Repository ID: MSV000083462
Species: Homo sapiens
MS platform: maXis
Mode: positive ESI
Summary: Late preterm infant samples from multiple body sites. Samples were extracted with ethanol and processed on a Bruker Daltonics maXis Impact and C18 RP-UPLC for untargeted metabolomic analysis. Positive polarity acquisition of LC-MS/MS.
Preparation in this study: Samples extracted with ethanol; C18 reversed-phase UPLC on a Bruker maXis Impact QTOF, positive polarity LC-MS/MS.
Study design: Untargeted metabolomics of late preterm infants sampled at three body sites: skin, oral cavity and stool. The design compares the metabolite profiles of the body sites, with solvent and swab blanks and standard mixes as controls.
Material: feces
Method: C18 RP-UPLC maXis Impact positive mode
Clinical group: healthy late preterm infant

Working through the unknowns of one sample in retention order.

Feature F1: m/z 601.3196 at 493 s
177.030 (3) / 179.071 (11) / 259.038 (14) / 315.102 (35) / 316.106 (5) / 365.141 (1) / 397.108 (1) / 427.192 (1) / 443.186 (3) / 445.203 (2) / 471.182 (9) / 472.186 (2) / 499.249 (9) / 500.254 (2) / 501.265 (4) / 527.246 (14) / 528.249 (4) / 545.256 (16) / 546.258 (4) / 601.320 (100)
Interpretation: Formula candidates: C37H45O7+, score 0.27. Losses from the precursor: C4H8 to 545.256.

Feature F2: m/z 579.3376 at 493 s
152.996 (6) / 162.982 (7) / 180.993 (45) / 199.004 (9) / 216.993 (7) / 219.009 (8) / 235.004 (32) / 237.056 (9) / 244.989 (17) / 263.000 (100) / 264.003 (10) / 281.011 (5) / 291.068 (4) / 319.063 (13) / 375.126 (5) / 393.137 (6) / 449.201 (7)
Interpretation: Tentative composition C28H52O10P+. This scan alone may not settle the call.

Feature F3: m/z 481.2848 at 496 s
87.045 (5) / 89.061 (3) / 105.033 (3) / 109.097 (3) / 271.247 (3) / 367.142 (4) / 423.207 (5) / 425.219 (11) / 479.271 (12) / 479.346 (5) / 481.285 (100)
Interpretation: Tentative composition C32H37N2O2+. This scan alone may not settle the call. Confidence 0.70.
Chance of each structure for C32H36N2O2 [M+H]+: 0.06 4-[4-(4-butoxyanilino)phenyl]-N-(4-butoxyphenyl)aniline, CCCCOc1ccc(Nc2ccc(-c3ccc(Nc4ccc(OCCCC)cc4)cc3)cc2)cc1 | 0.05 CCCCn1c2cc3c(=O)c4c(C)cc(C)cc4n(CCCC)c3cc2c(=O)c2c(C)cc(C)cc21 | 0.03 2,5,9-tributyl-12H-quinolino[2,3-b]acridine-7,14-dione, CCCCc1ccc2[nH]c3cc4c(=O)c5cc(CCCC)ccc5n(CCCC)c4cc3c(=O)c2c1 | 0.86 not listed
Fragment ions: m/z 481.285 precursor | m/z 425.219 C28H29N2O2+ loss of C4H8 | m/z 423.207 C28H27N2O2+ loss of C4H10 | m/z 367.142 C24H19N2O2+ loss of C8H18 | m/z 105.033 C7H5O+ | m/z 87.045 C4H7O2+

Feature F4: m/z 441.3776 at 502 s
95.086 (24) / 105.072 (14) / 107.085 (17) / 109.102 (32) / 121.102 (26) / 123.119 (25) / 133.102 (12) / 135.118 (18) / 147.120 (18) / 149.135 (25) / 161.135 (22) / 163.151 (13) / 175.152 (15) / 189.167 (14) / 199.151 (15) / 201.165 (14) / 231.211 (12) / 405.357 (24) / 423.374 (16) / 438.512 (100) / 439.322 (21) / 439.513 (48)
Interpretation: Ion formula C30H49O2+; adduct and structure open. This scan alone may not settle the call. Some main peaks are unassigned, so the spectrum may be mixed.

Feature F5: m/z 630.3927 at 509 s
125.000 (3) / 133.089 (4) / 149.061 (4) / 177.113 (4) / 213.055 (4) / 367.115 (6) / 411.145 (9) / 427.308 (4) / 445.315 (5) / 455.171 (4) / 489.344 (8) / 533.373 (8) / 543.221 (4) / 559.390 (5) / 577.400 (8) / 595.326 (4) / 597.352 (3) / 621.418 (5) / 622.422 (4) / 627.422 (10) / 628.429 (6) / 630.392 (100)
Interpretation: Losses from the precursor: C8H13NO5 to 427.308.

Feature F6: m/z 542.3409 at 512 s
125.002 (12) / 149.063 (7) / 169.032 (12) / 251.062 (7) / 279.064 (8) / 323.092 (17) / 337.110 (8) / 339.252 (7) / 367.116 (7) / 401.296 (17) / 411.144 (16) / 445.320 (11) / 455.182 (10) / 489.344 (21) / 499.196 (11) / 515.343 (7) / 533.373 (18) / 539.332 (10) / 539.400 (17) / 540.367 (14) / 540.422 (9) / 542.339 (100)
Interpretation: No annotation.

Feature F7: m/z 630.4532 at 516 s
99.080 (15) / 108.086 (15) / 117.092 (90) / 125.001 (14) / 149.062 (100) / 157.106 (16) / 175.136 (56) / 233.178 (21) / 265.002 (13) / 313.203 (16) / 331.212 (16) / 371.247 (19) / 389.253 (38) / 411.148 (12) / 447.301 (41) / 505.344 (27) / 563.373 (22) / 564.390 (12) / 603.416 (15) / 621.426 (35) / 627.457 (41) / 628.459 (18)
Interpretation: Tentative composition C32H65NNaO9+. This ion alone may not settle the call.

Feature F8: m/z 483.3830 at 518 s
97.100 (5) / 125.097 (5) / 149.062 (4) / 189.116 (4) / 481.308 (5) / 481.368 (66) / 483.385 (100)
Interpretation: Ion formula C30H52NaO3+; adduct and structure open. This scan alone may not settle the call.

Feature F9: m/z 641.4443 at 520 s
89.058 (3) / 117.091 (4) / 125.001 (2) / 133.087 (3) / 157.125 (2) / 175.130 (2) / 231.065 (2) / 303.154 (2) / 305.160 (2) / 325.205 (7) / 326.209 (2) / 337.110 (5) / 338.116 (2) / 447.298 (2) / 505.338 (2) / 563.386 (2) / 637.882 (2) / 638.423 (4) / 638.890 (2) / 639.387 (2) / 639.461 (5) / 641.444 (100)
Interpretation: Fragments with one fitting formula: 89.058 C4H9O2+. Often a marker: 89.058 (polyethylene glycol unit); isomers are possible.

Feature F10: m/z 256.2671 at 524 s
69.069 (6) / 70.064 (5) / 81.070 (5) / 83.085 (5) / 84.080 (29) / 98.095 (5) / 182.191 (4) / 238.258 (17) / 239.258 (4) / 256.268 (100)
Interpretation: Unknown.

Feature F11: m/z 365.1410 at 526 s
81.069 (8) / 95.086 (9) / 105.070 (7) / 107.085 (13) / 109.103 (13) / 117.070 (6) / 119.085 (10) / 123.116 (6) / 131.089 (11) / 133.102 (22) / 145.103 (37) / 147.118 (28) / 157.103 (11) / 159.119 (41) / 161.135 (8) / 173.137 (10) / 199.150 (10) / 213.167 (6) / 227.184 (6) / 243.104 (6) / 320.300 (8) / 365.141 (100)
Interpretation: Tentative composition C22H21O5+.

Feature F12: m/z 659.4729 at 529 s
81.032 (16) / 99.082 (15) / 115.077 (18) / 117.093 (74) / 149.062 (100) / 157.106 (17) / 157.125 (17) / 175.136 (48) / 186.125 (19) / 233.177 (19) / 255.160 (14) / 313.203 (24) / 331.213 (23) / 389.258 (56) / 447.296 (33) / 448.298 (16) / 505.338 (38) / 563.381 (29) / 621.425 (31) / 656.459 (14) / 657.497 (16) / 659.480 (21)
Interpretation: Fragments with one fitting formula: 117.093 C6H13O2+.

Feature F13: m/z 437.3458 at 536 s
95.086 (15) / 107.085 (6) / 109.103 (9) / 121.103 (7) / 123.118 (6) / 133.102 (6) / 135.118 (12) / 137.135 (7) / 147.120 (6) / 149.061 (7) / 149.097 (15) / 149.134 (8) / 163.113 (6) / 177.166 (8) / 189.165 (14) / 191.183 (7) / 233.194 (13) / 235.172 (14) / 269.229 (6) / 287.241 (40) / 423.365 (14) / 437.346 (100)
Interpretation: C30H45O2+; most likely C30H44O2 as [M+H]+. No structure assigned. This scan alone may not settle the call. Confidence 0.70.
Chance of each structure for C30H44O2 [M+H]+: 0.10 CC1CCC2(C)CCC3(C)C(=CC(=O)C4C5(C)C=CC(=O)C(C)(C)C5CCC43C)C2C1C (in silico) | 0.09 CC1(C)CCC2(C)CCC3(C)C(=CC(=O)C4C5(C)C=CC(=O)C(C)(C)C5CCC43C)C2C1 (in silico) | 0.81 not listed
Fragment ions: m/z 437.346 precursor | m/z 269.229 C20H29+ loss of C10H16O2 | m/z 235.172 C15H23O2+ | m/z 189.165 C14H21+ | m/z 177.166 C13H21+ | m/z 163.113 C11H15O+ | m/z 149.134 C11H17+ | m/z 149.097 C10H13O+ | m/z 149.061 C9H9O2+ | m/z 135.118 C10H15+ | m/z 133.102 C10H13+ | m/z 123.118 C9H15+ | m/z 121.103 C9H13+ | m/z 109.103 C8H13+ | m/z 107.085 C8H11+ | m/z 95.086 C7H11+

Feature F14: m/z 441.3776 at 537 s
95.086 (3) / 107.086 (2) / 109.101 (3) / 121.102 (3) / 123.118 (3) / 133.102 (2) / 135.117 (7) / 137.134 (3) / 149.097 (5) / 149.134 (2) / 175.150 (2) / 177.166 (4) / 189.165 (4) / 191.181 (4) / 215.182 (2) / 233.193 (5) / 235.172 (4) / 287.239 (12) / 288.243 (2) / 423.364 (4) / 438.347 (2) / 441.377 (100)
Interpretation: Tentative composition C30H49O2+. This scan alone may not settle the call. Confidence 0.84.
Chance of each structure for C30H48O2 [M+H]+: 0.11 11-oxo-alpha-amyrin, CC1CCC2(C)CCC3(C)C(=CC(=O)C4C5(C)CCC(O)C(C)(C)C5CCC43C)C2C1C | 0.09 11-oxo-beta-amyrin, CC1(C)CCC2(C)CCC3(C)C(=CC(=O)C4C5(C)CCC(O)C(C)(C)C5CCC43C)C2C1 | 0.80 not listed
Fragment ions: m/z 441.377 precursor | m/z 423.364 C30H47O+ loss of H2O | m/z 287.239 C20H31O+ loss of C10H18O | m/z 235.172 C15H23O2+ | m/z 191.181 C14H23+ | m/z 189.165 C14H21+ | m/z 149.134 C11H17+ | m/z 149.097 C10H13O+ | m/z 137.134 C10H17+ | m/z 135.117 C10H15+ | m/z 133.102 C10H13+ | m/z 123.118 C9H15+ | m/z 121.102 C9H13+ | m/z 109.101 C8H13+ | m/z 107.086 C8H11+ | m/z 95.086 C7H11+

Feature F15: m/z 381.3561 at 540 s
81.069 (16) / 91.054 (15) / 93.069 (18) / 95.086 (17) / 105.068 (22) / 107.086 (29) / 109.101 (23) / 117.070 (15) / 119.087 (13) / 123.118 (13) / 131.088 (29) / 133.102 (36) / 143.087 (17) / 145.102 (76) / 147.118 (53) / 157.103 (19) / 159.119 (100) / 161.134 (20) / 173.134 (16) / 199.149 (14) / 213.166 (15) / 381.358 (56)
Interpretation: Fragments with one fitting formula: 123.118 C9H15+, 107.086 C8H11+.

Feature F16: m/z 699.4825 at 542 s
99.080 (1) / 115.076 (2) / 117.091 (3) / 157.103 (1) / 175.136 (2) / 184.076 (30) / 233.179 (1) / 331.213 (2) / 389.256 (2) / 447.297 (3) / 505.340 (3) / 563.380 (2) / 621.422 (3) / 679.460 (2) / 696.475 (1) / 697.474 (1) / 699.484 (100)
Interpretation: A weak lead: PC 30:4, C38H68NO8P, [M+H]+. What was isolated is the M+1 isotope of that ion. Confidence 0.60.

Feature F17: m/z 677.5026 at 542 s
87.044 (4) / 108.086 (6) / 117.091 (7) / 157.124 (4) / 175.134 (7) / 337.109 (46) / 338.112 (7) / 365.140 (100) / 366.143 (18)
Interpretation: Tentative composition C37H70N2NaO7+. This scan alone may not settle the call.

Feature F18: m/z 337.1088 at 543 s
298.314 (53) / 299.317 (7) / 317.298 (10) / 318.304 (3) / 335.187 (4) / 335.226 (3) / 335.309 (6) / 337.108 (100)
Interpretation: Tentative composition C18H18NaO5+. This scan alone may not settle the call.

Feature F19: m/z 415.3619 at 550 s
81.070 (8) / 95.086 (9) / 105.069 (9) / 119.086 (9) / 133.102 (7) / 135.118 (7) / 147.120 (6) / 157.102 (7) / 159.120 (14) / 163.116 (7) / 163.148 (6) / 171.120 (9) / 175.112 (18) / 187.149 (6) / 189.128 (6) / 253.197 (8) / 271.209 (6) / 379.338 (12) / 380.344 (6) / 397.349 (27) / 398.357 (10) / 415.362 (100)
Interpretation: C28H47O2+; most likely C28H46O2 as [M+H]+. No structure assigned. Confidence 0.81.
Chance of each structure for C28H46O2 [M+H]+: 0.08 CC(C)C(C)CCC(C)C1CCC2C3C(C=O)=C4CC(O)CCC4(C)C3CCC12C | 0.03 7-Ketocampesterol, CC(C)C(C)CCC(C)C1CCC2C3C(=O)C=C4CC(O)CCC4(C)C3CCC12C | 0.89 not listed
Fragment ions: m/z 415.362 precursor | m/z 397.349 C28H45O+ loss of H2O | m/z 379.338 C28H43+ loss of 2 H2O | m/z 189.128 C13H17O+ | m/z 187.149 C14H19+ | m/z 175.112 C12H15O+ | m/z 163.148 C12H19+ | m/z 157.102 C12H13+ | m/z 135.118 C10H15+ | m/z 133.102 C10H13+ | m/z 119.086 C9H11+ | m/z 105.069 C8H9+ | m/z 95.086 C7H11+ | m/z 81.070 C6H9+

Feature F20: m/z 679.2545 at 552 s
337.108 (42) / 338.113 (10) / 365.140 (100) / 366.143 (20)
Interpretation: Formula candidates: C40H39O10+, score 0.19.

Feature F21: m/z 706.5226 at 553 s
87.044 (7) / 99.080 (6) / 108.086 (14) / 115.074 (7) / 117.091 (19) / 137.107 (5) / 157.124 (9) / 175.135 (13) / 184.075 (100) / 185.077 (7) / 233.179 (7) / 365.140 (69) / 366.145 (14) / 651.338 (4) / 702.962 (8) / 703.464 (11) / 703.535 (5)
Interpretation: Fragments with one fitting formula: 157.124 C9H17O2+, 87.044 C4H7O2+.

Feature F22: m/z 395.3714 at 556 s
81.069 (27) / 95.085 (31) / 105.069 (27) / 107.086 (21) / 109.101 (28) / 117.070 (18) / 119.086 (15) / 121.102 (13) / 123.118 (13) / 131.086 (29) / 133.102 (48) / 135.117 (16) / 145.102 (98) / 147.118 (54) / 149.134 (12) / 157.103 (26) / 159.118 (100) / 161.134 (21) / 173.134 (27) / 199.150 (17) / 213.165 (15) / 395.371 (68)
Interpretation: C29H47+; most likely C29H50O2 as [M+H-2H2O]+. No structure assigned. Likely class: Steroids and steroid derivatives. Confidence 0.90.
Fragment ions: m/z 395.371 precursor | m/z 213.165 C16H21+ loss of C13H26 | m/z 199.150 C15H19+ loss of C14H28 | m/z 173.134 C13H17+ | m/z 161.134 C12H17+ | m/z 159.118 C12H15+ | m/z 157.103 C12H13+ | m/z 149.134 C11H17+ | m/z 147.118 C11H15+ | m/z 145.102 C11H13+ | m/z 135.117 C10H15+ | m/z 133.102 C10H13+ | m/z 131.086 C10H11+ | m/z 123.118 C9H15+ | m/z 121.102 C9H13+ | m/z 119.086 C9H11+ | m/z 117.070 C9H9+ | m/z 109.101 C8H13+ | m/z 107.086 C8H11+ | m/z 105.069 C8H9+ | m/z 95.085 C7H11+ | m/z 81.069 C6H9+
